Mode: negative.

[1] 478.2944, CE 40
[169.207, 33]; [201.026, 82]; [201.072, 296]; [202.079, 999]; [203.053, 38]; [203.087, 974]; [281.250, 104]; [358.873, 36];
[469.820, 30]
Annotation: Ion formula probably C23H45NO7P-. Likely class: Glycerophospholipids. Eluted at 84 s.

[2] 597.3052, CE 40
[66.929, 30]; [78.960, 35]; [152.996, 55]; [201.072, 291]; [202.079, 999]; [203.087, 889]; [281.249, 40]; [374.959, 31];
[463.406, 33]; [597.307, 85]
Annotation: Likely formula C27H51O12P ([M-H]-, ion C27H50O12P-). Likely class: Glycerophospholipids. Eluted at 85 s.
Peaks:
- 152.996: C3H6O5P-
- 281.249: C18H33O2-
- 597.307: C27H50O12P- (precursor)

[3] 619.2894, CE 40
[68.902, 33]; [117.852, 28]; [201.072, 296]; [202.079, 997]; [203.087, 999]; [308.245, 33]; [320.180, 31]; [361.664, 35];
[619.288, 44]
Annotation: Probably LPI 20:4, C29H49O12P, as [M-H]-. A better scan would help confirm this. Eluted at 85 s.

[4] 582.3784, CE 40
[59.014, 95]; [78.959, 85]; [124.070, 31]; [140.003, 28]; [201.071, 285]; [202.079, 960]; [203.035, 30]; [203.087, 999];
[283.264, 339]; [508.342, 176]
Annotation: Likely formula C26H54NO7P ([M+CH3COO]-, ion C28H57NO9P-). Likely class: Glycerophospholipids. Eluted at 85 s.
Peaks:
- 59.014: C2H3O2-
- 78.959: O3P-
- 283.264: C18H35O2-

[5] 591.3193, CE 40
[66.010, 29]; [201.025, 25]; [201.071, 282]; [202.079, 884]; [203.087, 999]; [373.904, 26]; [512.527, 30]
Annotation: Candidate ion formulas, none certain: C29H51O10S-, score 0.26. Eluted at 86 s.

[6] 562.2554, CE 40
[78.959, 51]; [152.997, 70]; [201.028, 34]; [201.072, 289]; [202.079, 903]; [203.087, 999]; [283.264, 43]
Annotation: No annotation. Eluted at 86 s.

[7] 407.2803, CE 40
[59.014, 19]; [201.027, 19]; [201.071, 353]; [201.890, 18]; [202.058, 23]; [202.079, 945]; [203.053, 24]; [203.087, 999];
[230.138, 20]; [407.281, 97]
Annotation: Likely Muricholic acid, CC(CCC(=O)O)C1CCC2C3C(O)C(O)C4CC(O)CCC4(C)C3CCC12C or a close isomer (C24H40O5, [M-H]-). Eluted at 88 s.

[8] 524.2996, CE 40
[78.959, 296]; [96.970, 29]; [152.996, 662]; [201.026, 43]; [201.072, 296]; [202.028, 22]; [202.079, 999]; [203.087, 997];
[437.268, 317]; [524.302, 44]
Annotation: Probably LPS 18:0, C24H48NO9P, as [M-H]-. Eluted at 89 s.
Peaks:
- 78.959: O3P-
- 152.996: C3H6O5P-
- 437.268: C21H42O7P- (C3H5NO2 lost)
- 524.302: C24H47NO9P- (precursor)

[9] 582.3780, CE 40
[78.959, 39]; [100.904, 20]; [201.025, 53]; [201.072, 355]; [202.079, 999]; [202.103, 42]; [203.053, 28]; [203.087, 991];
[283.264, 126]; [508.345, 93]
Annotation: Likely formula C26H54NO7P ([M+CH3COO]-, ion C28H57NO9P-). Likely class: Glycerophospholipids. Eluted at 90 s.
Peaks:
- 283.264: C18H35O2-

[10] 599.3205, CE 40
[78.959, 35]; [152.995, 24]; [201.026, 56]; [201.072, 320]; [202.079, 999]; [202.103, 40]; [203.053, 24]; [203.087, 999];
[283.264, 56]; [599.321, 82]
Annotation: Probably LPI 18:0, C27H53O12P, as [M-H]-. A better scan would help confirm this. Eluted at 91 s.
Peaks:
- 283.264: C18H35O2-
- 599.321: C27H52O12P- (precursor)

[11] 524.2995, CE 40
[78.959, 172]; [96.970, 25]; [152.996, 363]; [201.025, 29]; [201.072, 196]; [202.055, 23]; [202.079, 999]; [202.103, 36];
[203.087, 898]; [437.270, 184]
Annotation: Probably LPS 18:0, C24H48NO9P, as [M-H]-. Eluted at 95 s.
Peaks:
- 78.959: O3P-
- 152.996: C3H6O5P-

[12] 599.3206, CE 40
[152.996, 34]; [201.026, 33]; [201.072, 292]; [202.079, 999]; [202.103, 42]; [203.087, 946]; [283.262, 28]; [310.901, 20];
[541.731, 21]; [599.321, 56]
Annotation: Probably LPI 18:0, C27H53O12P, as [M-H]-. A better scan would help confirm this. Eluted at 96 s.

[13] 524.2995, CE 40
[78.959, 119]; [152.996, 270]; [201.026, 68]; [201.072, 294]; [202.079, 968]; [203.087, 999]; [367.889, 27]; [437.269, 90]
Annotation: A weak lead: LPS 18:0, C24H48NO9P, [M-H]-. A better scan would help confirm this. Eluted at 100 s.
Peaks:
- 78.959: O3P-
- 152.996: C3H6O5P-
- 437.269: C21H42O7P- (C3H5NO2 lost)

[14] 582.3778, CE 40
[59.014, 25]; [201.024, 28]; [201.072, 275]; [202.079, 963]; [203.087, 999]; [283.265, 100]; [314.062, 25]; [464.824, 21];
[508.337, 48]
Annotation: Likely formula C26H54NO7P ([M+CH3COO]-, ion C28H57NO9P-). Likely class: Glycerophospholipids. Eluted at 101 s.
Peaks:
- 283.265: C18H35O2-

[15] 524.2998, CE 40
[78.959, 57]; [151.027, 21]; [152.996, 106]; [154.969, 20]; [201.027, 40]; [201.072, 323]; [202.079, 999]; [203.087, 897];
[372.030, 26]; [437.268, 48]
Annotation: Ion formula C24H47NO9P-; adduct and structure open. A better scan would help confirm this. Eluted at 105 s.
Peaks:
- 78.959: O3P-
- 152.996: C3H6O5P-
- 437.268: C21H42O7P- (C3H5NO2 lost)

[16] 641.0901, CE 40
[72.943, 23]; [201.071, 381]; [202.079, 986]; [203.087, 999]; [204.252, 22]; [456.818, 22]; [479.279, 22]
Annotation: Candidate ion formulas, none certain: C26H26O17P-, score 0.66. Top candidate: [M-H]- of C26H27O17P. Eluted at 106 s.

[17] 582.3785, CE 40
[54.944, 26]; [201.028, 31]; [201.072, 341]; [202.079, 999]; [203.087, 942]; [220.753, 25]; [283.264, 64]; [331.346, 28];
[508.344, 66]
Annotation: Likely formula C26H54NO7P ([M+CH3COO]-, ion C28H57NO9P-). Eluted at 106 s.
Peaks:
- 283.264: C18H35O2-

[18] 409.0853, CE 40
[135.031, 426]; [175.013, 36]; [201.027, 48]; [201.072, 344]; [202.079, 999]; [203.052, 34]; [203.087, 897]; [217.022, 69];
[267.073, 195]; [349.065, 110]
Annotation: Losses from the precursor: C2H4O2 to 349.065. Eluted at 113 s.

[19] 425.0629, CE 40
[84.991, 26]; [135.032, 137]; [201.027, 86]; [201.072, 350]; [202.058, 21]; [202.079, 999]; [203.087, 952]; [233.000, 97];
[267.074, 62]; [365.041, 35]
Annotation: Candidate ion formulas, none certain: C18H13ClF3N4O3-, score 0.08. Eluted at 113 s.

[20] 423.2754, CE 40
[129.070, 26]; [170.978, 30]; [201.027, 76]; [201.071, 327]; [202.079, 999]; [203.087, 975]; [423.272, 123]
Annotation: Candidate ion formulas, none certain: C24H39O6-, score 0.35. Eluted at 116 s.

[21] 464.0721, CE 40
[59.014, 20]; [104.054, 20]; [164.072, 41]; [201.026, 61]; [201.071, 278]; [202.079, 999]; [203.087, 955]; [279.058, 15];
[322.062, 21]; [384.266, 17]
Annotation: Probably not a sample metabolite as such: copper adduct ion, CuC16H26O10Na-. Eluted at 122 s.

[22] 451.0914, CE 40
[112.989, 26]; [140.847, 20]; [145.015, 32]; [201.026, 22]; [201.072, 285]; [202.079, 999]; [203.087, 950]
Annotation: Candidate ion formulas, none certain: C17H23O12S-, score 0.57. Top candidate: [M-H]- of C17H24O12S. Eluted at 126 s.

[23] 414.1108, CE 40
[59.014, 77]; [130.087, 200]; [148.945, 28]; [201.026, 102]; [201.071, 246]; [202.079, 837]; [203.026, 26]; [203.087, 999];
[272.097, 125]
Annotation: No confident match or formula. Eluted at 137 s.

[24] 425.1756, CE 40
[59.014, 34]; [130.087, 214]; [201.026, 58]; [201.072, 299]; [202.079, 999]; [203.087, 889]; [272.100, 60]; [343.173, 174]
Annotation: Unknown. Eluted at 137 s.

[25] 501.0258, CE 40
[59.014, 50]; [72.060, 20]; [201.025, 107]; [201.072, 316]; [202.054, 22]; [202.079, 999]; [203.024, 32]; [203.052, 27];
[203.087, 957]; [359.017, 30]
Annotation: Probably not a sample metabolite as such: copper adduct ion, CuC11H23N4O12Cl-. Eluted at 155 s.

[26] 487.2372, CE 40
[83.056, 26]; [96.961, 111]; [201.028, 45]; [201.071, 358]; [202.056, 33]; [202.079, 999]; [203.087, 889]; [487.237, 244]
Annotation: Candidate ion formulas, none certain: C24H39O8S-, score 0.13. Eluted at 171 s.

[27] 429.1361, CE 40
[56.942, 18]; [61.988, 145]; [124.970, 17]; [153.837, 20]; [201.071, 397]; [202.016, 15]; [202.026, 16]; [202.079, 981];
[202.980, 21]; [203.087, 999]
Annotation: Candidate ion formulas, none certain: C17H26N4O5PS-, score 0.09. Eluted at 173 s.

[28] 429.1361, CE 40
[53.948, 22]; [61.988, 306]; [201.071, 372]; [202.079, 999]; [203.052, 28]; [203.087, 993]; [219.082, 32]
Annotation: Candidate ion formulas, none certain: C17H26N4O5PS-, score 0.09. Eluted at 180 s.

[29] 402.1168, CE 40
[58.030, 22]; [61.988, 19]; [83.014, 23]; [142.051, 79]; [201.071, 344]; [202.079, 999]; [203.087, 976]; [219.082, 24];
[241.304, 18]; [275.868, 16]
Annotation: Candidate ion formulas, none certain: C24H20NO3S-, score 0.34. Eluted at 193 s.

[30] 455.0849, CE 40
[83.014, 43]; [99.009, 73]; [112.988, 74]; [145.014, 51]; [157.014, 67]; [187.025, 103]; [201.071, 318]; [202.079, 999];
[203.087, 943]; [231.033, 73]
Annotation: Candidate ion formulas, none certain: C18H20N2O10P-, score 0.27; C16H23O13S-, score 0.22. Eluted at 193 s.

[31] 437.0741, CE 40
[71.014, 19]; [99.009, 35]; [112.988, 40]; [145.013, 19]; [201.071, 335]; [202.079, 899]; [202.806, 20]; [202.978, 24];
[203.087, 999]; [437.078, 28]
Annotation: No annotation. Eluted at 194 s.

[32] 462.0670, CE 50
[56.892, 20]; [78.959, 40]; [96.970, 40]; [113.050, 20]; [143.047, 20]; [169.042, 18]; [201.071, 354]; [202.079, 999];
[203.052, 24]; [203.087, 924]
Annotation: Probably not a sample metabolite as such: copper adduct ion, CuC14H25NO12-. The spectrum may be mixed. Eluted at 195 s.

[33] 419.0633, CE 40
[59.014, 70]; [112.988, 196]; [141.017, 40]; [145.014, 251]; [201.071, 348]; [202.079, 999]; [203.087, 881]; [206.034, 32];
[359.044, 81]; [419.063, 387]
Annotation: Probably not a sample metabolite as such: copper adduct ion, CuC16H22NO8-. Eluted at 212 s.

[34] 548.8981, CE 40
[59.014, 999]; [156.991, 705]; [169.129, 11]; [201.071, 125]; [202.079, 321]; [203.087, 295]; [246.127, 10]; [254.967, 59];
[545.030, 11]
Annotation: Probably not a sample metabolite as such: salt cluster ion, C6H8O14F6P2Na3-. Eluted at 213 s.

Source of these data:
Acquired on: Thermo Orbitrap Exploris 120
Preparation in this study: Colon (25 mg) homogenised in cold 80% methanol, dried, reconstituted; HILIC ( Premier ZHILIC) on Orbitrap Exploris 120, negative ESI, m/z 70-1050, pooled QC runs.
Sample: run type: pooled QC; chromatography: HILIC; Premier ZHILIC column (2.1 × 100 mm, 1.7 μm); material: Colon
Study: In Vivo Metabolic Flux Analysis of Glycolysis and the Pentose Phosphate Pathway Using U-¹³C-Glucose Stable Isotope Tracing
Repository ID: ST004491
